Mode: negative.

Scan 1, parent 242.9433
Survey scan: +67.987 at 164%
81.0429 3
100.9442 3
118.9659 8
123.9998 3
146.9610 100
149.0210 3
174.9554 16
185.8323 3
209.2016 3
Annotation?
Likely inorganic or metal-containing ion. This scan alone may not settle the call. Confidence 0.78. Retention 6.2 min. CE 30.

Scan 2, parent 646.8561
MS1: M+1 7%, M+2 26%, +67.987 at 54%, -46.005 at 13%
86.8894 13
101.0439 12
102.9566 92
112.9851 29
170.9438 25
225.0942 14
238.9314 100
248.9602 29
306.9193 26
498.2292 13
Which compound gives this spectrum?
Likely inorganic or metal-containing ion. Confidence 0.80. Retention 6.2 min. CE 30.

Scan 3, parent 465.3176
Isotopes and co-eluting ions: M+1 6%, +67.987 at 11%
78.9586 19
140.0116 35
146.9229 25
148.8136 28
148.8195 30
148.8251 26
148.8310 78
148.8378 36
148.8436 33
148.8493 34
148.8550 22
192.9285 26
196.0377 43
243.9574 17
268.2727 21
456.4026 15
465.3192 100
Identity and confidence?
The ion is C23H47NO6P-. The selected precursor is its M+1 isotope peak. Retention 6.2 min. CE 30.

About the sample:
Sample origin: Helicoverpa armigera
Instrument: Thermo Fusion Tribrid Orbitrap
Preparation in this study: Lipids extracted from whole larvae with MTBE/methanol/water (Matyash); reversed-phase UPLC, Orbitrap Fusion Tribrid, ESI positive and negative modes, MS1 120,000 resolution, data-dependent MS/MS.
Material: whole larvae
Treatment: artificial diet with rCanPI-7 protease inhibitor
Method: negative mode
Time: early response (0.5-6 h)
Medium: artificial diet
Title: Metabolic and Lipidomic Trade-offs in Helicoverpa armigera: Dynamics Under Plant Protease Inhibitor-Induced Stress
